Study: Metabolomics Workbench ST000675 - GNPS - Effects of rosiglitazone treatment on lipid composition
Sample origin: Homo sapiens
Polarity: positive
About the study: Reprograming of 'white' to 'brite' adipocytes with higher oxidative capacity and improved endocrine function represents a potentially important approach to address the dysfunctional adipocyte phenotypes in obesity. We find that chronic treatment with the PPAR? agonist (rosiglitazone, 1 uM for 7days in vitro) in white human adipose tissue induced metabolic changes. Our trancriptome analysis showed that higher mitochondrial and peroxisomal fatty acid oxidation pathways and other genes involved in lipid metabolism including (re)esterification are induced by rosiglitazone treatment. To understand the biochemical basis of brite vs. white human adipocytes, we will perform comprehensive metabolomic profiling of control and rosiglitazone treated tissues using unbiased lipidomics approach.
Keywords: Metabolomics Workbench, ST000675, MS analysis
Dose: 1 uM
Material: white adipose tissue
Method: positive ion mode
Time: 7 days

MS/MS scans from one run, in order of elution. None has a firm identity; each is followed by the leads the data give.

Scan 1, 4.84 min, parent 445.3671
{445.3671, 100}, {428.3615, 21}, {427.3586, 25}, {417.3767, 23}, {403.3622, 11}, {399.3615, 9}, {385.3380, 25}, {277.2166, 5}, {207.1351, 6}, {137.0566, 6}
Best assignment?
Composition C29H49O3+; not identified further.

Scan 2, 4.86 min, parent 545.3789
{545.3842, 77} <precursor>, {485.3807, 29}, {485.3620, 100}, {467.3524, 20}, {441.3759, 14} <C30H49O2+>, {441.3544, 2}, {341.0185, 8}, {219.0578, 6}, {203.0684, 6} <C10H12NaO3+>
Which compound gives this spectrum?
Tentative composition C31H54NaO6+.

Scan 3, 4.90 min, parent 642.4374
{642.4355, 64} <precursor>, {625.4088, 100} <C38H57O7+ (loss of NH3)>, {625.3314, 19}, {625.3075, 11}, {607.4995, 6}, {569.2673, 5}, {505.3554, 10}, {467.3695, 8} <C35H47+>, {385.2965, 7} <C22H41O5+>, {105.0697, 14} <C8H9+>
Annotation?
Tentative composition C38H60NO7+.
Structure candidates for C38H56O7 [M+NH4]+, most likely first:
  CCCCCCCCCCCCCCCC(=O)OCC(O)C1OC(c2ccc(C)cc2)OC2COC(c3ccc(C)cc3)OC21 (in silico), p=0.10
  not listed, p=0.90

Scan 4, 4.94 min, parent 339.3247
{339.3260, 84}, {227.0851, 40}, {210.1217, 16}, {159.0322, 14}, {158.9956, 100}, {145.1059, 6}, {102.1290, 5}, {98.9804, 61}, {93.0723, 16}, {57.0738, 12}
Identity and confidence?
Tentative composition C22H43O2+.

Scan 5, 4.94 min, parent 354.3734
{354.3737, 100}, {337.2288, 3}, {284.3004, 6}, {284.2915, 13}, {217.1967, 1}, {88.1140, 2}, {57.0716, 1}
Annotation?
Tentative composition C23H48NO+.

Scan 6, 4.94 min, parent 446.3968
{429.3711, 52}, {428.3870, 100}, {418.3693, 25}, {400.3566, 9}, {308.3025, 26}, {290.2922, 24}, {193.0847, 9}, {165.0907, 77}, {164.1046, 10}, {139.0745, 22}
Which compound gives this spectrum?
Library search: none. Candidate ion formulas, none certain: C29H52NO2+ (55% of fragment height). Under C29H52NO2+: fragment formulas: 429.3711 C29H49O2+, 428.3870 C29H50NO+, 418.3693 C27H48NO2+, 400.3566 C27H46NO+, 165.0907 C10H13O2+, 139.0745 C8H11O2+. Precursor loses NH3 to 429.3711, H2O to 428.3870.

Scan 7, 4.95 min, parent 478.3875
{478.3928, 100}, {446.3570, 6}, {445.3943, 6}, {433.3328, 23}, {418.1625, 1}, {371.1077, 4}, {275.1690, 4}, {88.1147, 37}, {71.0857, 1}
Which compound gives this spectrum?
Tentative composition C29H52NO4+. This scan alone may not settle the call.

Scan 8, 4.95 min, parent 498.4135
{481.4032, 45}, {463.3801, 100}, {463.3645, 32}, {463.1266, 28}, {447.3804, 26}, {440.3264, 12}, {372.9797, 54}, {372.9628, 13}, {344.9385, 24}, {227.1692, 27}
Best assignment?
Composition C29H56NO5+; not identified further. This scan alone may not settle the call.

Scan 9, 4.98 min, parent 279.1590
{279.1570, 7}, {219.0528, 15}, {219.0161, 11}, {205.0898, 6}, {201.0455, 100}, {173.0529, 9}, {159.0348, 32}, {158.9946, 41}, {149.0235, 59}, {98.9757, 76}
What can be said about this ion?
Reads as calcium adduct ion (CaC10H27N2O4+).

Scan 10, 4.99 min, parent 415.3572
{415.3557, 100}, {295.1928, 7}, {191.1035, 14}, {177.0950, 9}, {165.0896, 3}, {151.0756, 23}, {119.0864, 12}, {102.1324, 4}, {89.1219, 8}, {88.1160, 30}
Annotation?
Tentative composition C28H47O2+. This scan alone may not settle the call.

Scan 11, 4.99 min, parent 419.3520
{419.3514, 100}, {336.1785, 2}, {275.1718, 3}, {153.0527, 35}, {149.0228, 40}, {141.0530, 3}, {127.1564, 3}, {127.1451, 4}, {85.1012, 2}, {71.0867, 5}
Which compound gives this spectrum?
Tentative composition C27H47O3+. The call may need more than this one scan.

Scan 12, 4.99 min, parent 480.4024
{480.3954, 29}, {445.3687, 100} <C29H49O3+ (loss of H2O + NH3)>, {417.3769, 5}, {409.3531, 5}, {307.2997, 13} <C21H39O+>, {289.2835, 8}, {193.0893, 3}, {177.0856, 3}, {151.1454, 4}, {139.0759, 6} <C8H11O2+>
Which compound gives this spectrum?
Tentative composition C29H54NO4+. Another ion of the same compound would help confirm this.

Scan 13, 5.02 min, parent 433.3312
{433.3349, 100} <precursor>, {289.1865, 7}, {275.1656, 16} <C17H23O3+>, {167.0634, 6}, {149.0224, 40} <C8H5O3+>, {141.1671, 18}, {127.1476, 5} <C9H19+>, {85.1020, 24} <C6H13+>, {71.0857, 20} <C5H11+>, {57.0741, 8}
Which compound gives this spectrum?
Ion C27H45O4+, likely [M+H]+ of C27H44O4; structure open.
Structure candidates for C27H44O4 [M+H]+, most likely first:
  2-O-decyl 1-O-nonyl benzene-1,2-dicarboxylate, CCCCCCCCCCOC(=O)c1ccccc1C(=O)OCCCCCCCCC, p=0.30
  CC(C)CCCCCCCOC(=O)c1ccccc1C(=O)OCCCCCCC(C)C, p=0.03
  CC(CCCOC(=O)c1ccccc1C(=O)OCCC(C)CC(C)(C)C)CC(C)(C)C (in silico), p=0.03
  not listed, p=0.64

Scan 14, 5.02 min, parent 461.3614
{461.3615, 47} <precursor>, {429.3891, 3}, {429.3702, 8}, {427.3605, 5}, {419.3506, 100} <C27H47O3+ (loss of C2H2O)>, {401.3883, 4}, {249.1830, 4}, {183.0670, 6}, {177.0904, 8} <C11H13O2+>, {153.0524, 20}
Which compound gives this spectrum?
Tentative composition C29H49O4+. Another ion of the same compound would help confirm this.

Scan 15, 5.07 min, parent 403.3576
{403.3559, 100} <precursor>, {385.3418, 5}, {342.9561, 5}, {137.0605, 74} <C8H9O2+>, {59.0702, 6}
Which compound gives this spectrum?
Likely delta-Tocopherol, Cc1cc(O)cc2c1OC(C)(CCCC(C)CCCC(C)CCCC(C)C)CC2 or a close isomer (C27H46O2, [M+H]+).
Structure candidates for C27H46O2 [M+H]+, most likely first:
  delta-Tocopherol, Cc1cc(O)cc2c1OC(C)(CCCC(C)CCCC(C)CCCC(C)C)CC2, p=0.48
  Cc1cc2c(cc1O)CCC(C)(CCCC(C)CCCC(C)CCCC(C)C)O2, p=0.09
  Cc1c(O)ccc2c1CCC(C)(CCCC(C)CCCC(C)CCCC(C)C)O2, p=0.06
  not listed, p=0.37

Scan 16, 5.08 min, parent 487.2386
{445.3644, 10}, {417.3820, 10}, {417.1578, 100} <C19H31O6P2+ (loss of C5H10)>, {361.0807, 5}, {339.0479, 18}, {203.0682, 14}, {147.0223, 15}
Best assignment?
Tentative composition C24H41O6P2+. This scan alone may not settle the call.
Structure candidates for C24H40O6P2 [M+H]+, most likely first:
  CC(C)(C)COP1OCC2(CO1)COP(Oc1ccc(C(C)(C)C)cc1C(C)(C)C)OC2 (in silico), p=0.13
  not listed, p=0.87

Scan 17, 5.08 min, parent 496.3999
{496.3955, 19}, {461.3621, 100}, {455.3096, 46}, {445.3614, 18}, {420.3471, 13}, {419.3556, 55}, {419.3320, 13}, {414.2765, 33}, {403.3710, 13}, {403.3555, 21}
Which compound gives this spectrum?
Tentative composition C29H54NO5+.

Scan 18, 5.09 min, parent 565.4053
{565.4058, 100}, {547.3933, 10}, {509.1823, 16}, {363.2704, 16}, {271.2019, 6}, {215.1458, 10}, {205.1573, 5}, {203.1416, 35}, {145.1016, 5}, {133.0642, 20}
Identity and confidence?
Composition C40H53O2+; not identified further. This scan alone may not settle the call.

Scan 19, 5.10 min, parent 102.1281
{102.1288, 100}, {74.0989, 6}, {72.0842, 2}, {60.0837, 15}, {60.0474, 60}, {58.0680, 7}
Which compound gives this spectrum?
Tentative composition C6H16N+.

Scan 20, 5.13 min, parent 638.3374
{638.3342, 19} <precursor>, {621.3110, 100} <C33H51O7P2+ (loss of NH3)>, {565.2461, 20} <C29H43O7P2+ (loss of C4H11N)>, {509.1868, 28} <C25H35O7P2+>, {453.1262, 8}, {397.0619, 2}, {335.1777, 6}, {279.1180, 4}, {271.2070, 2}, {223.0531, 3}
What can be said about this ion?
Tentative composition C33H54NO7P2+.
Structure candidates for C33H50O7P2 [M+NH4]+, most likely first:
  CC(C)(C)c1ccc(OP2OCC3(CO2)COP(=O)(Oc2ccc(C(C)(C)C)cc2C(C)(C)C)OC3)c(C(C)(C)C)c1, p=0.37
  not listed, p=0.63

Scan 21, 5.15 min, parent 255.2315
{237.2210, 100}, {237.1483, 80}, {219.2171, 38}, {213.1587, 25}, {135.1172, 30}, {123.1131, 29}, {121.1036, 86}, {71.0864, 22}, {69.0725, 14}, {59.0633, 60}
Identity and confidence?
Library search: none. No confident formula. Precursor loses H2O to 237.2210. Small ions: 71.0864 C5H11+.

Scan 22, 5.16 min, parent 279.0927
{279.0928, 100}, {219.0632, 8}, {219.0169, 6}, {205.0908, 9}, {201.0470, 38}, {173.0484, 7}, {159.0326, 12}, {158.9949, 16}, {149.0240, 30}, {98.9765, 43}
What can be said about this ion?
Composition C18H16OP+; not identified further.

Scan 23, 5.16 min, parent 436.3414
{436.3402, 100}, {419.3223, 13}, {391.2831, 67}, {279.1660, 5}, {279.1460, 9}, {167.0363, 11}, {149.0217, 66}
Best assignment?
Composition C26H46NO4+; not identified further. This scan alone may not settle the call.

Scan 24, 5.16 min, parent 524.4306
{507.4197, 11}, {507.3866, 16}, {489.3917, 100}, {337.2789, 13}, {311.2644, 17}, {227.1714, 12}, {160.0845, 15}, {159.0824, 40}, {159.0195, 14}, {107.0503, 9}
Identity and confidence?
Composition C31H58NO5+; not identified further. This scan alone may not settle the call.

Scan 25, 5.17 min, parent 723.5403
{723.5430, 100} <precursor>, {721.2024, 1}, {664.4654, 25} <C36H68NNaO6P+ (loss of C3H9N)>, {622.3319, 2}, {621.3154, 1}, {540.4758, 23}, {518.4937, 1}, {146.9785, 1}, {103.1265, 1}, {102.1278, 2} <C6H16N+>
What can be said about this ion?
Likely the lipid SM 34:2;O2 (C39H77N2O6P, [M+Na]+).

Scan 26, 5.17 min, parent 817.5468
{817.5477, 100} <precursor>, {782.5151, 34} <C48H68N3O6+ (loss of H2O + NH3)>, {744.4630, 17} <C44H62N3O7+ (loss of C4H11N)>, {688.4001, 24} <C40H54N3O7+>, {632.3332, 20} <C36H46N3O7+>, {564.3448, 68} <C33H46N3O5+>, {346.1768, 17} <C18H24N3O4+>, {260.1642, 8} <C16H22NO2+>, {219.1737, 81} <C15H23O+>, {217.1595, 16} <C15H21O+>
Which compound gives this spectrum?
Ion C48H73N4O7+, likely [M+NH4]+ of C48H69N3O7; structure open.
Structure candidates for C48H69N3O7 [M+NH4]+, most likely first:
  CC(C)(C)c1cc(Cn2c(=O)n(Cc3cc(C(C)(C)C)c(O)c(C(C)(C)C)c3)c(=O)n(C(O)c3cc(C(C)(C)C)c(O)c(C(C)(C)C)c3)c2=O)cc(C(C)(C)C)c1O (in silico), p=0.12
  CC(C)(C)c1cc(Cn2c(=O)n(Cc3cc(C(C)(C)C)c(O)c(C(C)(C)C)c3)c(=O)n(Cc3cc(C(C)(C)C)c(O)c(C(C)(C)CO)c3)c2=O)cc(C(C)(C)C)c1O (in silico), p=0.04
  not listed, p=0.84

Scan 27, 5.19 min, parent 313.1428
{313.1440, 79} <precursor>, {271.9385, 2}, {239.0692, 6} <C15H11O3+ (loss of C4H10O)>, {205.0853, 58} <C12H13O3+>, {149.0241, 100} <C8H5O3+>, {121.0253, 5}, {91.0566, 75}, {65.0399, 10}
What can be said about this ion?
Likely Benzyl butyl phthalate, CCCCOC(=O)c1ccccc1C(=O)OCc1ccccc1 or a close isomer (C19H20O4, [M+H]+). Class: Benzene and substituted derivatives.
Structure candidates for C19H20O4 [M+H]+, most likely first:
  Benzyl butyl phthalate, CCCCOC(=O)c1ccccc1C(=O)OCc1ccccc1, p=0.45
  not listed, p=0.55

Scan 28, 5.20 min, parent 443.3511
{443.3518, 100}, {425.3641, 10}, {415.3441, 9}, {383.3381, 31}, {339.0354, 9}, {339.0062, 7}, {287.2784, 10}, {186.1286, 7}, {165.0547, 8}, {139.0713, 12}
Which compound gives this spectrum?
Tentative composition C29H47O3+.

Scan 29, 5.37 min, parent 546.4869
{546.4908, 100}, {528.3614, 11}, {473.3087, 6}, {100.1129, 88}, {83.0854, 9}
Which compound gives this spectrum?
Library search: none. Candidate ion formulas, none certain: C35H64NO3+ (71% of fragment height). If right, neutral C35H63NO3, [M+H]+. Under C35H64NO3+: assigned ions: 100.1129 C6H14N+, 83.0854 C6H11+.

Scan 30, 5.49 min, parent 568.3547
{568.3571, 13} <precursor>, {551.3300, 100} <C34H48O4P+ (loss of NH3)>, {495.2664, 44} <C30H40O4P+ (loss of C4H11N)>, {439.2048, 57} <C26H32O4P+>, {383.1415, 19} <C22H24O4P+>, {327.0773, 10} <C18H16O4P+>
Best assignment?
Ion C34H51NO4P+, likely [M+NH4]+ of C34H47O4P; structure open.
Structure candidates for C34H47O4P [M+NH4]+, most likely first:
  bis(2,4-ditert-butylphenyl) phenyl phosphate, CC(C)(C)c1ccc(OP(=O)(Oc2ccccc2)Oc2ccc(C(C)(C)C)cc2C(C)(C)C)c(C(C)(C)C)c1, p=0.22
  CC(C)(C)c1ccc(OP(=O)(Oc2ccc(C(C)(C)C)cc2)Oc2ccc(C(C)(C)C)cc2C(C)(C)C)cc1 (in silico), p=0.12
  not listed, p=0.66
